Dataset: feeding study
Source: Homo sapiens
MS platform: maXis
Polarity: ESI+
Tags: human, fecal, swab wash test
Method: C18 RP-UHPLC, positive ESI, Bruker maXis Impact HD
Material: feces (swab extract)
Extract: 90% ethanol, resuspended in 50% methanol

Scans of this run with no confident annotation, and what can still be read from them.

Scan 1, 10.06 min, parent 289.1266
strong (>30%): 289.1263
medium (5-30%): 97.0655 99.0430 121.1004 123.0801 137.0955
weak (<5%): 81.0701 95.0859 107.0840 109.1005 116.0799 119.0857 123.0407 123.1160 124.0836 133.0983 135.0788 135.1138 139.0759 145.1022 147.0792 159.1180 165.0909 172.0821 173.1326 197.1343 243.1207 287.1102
Mass differences fit CH2O2 to 243.1207. By mass alone: 173.1326 C13H17+, 139.0759 C8H11O2+, 123.1160 C9H15+, 121.1004 C9H13+, 119.0857 C9H11+, 109.1005 C8H13+, 95.0859 C7H11+, 81.0701 C6H9+.

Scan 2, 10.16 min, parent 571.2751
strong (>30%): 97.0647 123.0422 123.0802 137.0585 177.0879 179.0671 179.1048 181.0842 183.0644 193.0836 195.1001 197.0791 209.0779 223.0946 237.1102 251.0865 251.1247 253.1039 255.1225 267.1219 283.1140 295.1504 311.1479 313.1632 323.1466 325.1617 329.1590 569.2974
By mass alone: 97.0647 C6H9O+.

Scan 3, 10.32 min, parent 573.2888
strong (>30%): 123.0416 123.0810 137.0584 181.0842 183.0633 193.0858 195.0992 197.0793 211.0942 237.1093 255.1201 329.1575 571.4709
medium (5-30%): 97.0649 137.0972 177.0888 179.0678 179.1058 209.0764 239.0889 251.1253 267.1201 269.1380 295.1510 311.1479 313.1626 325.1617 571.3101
By mass alone: 97.0649 C6H9O+.

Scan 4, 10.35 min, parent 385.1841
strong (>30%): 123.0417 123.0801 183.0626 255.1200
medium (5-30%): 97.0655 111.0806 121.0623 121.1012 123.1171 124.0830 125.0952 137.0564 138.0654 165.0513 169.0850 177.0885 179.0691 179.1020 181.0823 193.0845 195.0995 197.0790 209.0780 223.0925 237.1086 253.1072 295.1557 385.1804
By mass alone: 138.0654 C6H8N3O+, 123.1171 C9H15+, 121.1012 C9H13+, 111.0806 C7H11O+.

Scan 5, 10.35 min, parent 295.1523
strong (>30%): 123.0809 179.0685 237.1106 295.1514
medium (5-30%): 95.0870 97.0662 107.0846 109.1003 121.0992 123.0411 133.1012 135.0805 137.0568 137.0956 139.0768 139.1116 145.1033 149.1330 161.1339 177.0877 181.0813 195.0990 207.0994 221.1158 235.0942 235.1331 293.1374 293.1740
Tentative composition C16H23O5+. The call may need more than this one scan.

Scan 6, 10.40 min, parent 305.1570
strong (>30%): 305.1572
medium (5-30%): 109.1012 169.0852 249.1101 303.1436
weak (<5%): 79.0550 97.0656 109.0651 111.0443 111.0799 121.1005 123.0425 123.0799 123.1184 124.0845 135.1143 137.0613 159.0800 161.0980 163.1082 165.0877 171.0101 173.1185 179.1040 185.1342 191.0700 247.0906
By mass alone: 121.1005 C9H13+, 111.0443 C6H7O2+, 109.1012 C8H13+, 109.0651 C7H9O+.

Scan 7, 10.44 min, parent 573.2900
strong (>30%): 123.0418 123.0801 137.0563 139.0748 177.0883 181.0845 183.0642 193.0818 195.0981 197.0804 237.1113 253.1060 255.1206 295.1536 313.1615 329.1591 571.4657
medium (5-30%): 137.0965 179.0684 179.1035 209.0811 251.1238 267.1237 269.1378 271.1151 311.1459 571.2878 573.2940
By mass alone: 137.0965 C9H13O+.

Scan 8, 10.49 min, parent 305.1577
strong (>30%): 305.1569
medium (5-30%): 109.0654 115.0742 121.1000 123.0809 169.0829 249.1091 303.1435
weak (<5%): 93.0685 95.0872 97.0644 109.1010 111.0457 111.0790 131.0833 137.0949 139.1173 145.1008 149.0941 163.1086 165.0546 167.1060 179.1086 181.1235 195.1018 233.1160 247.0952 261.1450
By mass alone: 145.1008 C11H13+, 109.1010 C8H13+, 109.0654 C7H9O+.

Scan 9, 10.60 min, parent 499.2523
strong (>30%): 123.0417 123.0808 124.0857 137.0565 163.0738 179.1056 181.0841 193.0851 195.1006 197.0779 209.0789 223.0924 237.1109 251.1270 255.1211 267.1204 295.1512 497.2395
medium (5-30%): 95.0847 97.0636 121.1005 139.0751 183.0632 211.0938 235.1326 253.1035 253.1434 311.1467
By mass alone: 121.1005 C9H13+.

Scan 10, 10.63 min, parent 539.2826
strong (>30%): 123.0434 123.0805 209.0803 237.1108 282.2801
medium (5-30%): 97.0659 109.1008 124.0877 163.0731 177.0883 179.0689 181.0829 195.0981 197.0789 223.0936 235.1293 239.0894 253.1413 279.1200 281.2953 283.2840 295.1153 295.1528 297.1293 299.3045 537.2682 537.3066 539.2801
By mass alone: 109.1008 C8H13+.

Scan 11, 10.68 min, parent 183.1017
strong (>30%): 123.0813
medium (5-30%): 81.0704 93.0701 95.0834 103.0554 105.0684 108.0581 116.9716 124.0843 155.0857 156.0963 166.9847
Ion C10H15O3+, likely [M+H]+ of C10H14O3; structure open. This scan alone may not settle the call. (p = 0.70).
Fragment ions: 81.0704 = C6H9+; 93.0701 = C7H9+ (C3H6O3 lost)

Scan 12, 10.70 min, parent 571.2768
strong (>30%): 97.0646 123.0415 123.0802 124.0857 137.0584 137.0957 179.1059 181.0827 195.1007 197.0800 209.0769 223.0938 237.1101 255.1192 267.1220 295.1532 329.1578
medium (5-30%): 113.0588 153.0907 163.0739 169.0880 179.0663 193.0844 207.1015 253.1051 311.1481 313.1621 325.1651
By mass alone: 97.0646 C6H9O+.

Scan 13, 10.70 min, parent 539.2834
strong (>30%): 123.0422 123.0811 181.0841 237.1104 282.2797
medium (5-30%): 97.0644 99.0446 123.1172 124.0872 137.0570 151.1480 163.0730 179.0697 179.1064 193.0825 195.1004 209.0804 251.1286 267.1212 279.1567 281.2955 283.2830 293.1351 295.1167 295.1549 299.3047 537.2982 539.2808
By mass alone: 151.1480 C11H19+, 123.1172 C9H15+, 99.0446 C5H7O2+.

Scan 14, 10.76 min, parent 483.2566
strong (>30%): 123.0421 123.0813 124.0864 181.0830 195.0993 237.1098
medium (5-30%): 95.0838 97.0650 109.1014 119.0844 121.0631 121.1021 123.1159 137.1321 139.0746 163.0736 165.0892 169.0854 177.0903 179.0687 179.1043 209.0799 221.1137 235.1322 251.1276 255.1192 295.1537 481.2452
By mass alone: 137.1321 C10H17+, 124.0864 C6H10N3+, 109.1014 C8H13+, 97.0650 C6H9O+.

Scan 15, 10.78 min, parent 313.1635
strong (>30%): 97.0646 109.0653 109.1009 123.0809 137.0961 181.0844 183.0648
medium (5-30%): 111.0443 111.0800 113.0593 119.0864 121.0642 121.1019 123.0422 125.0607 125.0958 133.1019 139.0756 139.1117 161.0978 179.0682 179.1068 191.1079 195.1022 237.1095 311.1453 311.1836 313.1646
Tentative composition C14H26NaO6+. Another ion of the same compound would help confirm this. (p = 0.63).
Fragment ions: 97.0646 = C6H9O+; 109.0653 = C7H9O+; 109.1009 = C8H13+; 111.0443 = C6H7O2+; 111.0800 = C7H11O+; 113.0593 = C6H9O2+; 119.0864 = C9H11+; 121.0642 = C8H9O+; 121.1019 = C9H13+; 125.0958 = C8H13O+; 133.1019 = C10H13+; 137.0961 = C9H13O+; 139.0756 = C8H11O2+; 139.1117 = C9H15O+; 179.0682 = C8H12NaO3+; 179.1068 = C11H15O2+; 195.1022 = C11H15O3+; 313.1646 = C14H26NaO6+ precursor

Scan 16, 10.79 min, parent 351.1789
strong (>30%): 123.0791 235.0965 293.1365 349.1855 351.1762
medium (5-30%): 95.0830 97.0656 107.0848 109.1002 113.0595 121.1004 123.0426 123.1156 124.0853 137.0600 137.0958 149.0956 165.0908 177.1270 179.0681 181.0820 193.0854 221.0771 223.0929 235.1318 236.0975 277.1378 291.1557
Tentative composition C17H28NaO6+. This scan alone may not settle the call. (p = 0.70).
Fragment ions: 97.0656 = C6H9O+; 107.0848 = C8H11+; 109.1002 = C8H13+; 113.0595 = C6H9O2+; 121.1004 = C9H13+; 137.0600 = C8H9O2+; 137.0958 = C9H13O+; 149.0956 = C10H13O+; 165.0908 = C10H13O2+; 177.1270 = C12H17O+; 179.0681 = C8H12NaO3+; 193.0854 = C11H13O3+; 223.0929 = C10H16NaO4+; 235.1318 = C14H19O3+; 291.1557 = C15H24NaO4+ (C2H4O2 lost); 293.1365 = C14H22NaO5+ (C3H6O lost); 351.1762 = C17H28NaO6+ precursor

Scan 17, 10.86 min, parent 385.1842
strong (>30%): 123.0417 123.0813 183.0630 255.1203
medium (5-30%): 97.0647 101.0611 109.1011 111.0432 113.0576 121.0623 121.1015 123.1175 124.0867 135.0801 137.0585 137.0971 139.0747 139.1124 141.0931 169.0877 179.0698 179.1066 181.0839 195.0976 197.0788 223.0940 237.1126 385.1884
By mass alone: 135.0801 C9H11O+, 121.1015 C9H13+, 109.1011 C8H13+, 97.0647 C6H9O+.

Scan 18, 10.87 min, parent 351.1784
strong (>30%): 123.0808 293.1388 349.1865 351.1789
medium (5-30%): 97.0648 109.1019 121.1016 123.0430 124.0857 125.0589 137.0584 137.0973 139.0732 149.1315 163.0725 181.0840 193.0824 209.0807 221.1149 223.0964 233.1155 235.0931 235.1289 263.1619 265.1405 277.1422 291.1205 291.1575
Tentative composition C17H28NaO6+. This scan alone may not settle the call. (p = 0.69).
Fragment ions: 97.0648 = C6H9O+; 109.1019 = C8H13+; 121.1016 = C9H13+; 125.0589 = C7H9O2+; 139.0732 = C6H12NaO2+; 149.1315 = C11H17+; 163.0725 = C8H12NaO2+; 181.0840 = C8H14NaO3+; 193.0824 = C9H14NaO3+; 221.1149 = C11H18NaO3+; 223.0964 = C12H15O4+; 233.1155 = C12H18NaO3+; 235.0931 = C11H16NaO4+; 263.1619 = C14H24NaO3+ (C3H4O3 lost); 265.1405 = C13H22NaO4+ (C4H6O2 lost); 277.1422 = C16H21O4+ (CH7NaO2 lost); 291.1205 = C14H20NaO5+ (C3H8O lost); 291.1575 = C15H24NaO4+ (C2H4O2 lost); 351.1789 = C17H28NaO6+ precursor

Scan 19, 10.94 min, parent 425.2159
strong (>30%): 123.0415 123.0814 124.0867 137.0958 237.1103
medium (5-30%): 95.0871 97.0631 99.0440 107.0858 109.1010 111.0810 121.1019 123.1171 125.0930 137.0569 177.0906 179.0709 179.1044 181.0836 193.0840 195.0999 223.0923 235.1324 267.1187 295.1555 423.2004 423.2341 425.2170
By mass alone: 137.0958 C9H13O+, 124.0867 C6H10N3+, 123.1171 C9H15+, 111.0810 C7H11O+, 109.1010 C8H13+, 107.0858 C8H11+, 99.0440 C5H7O2+.
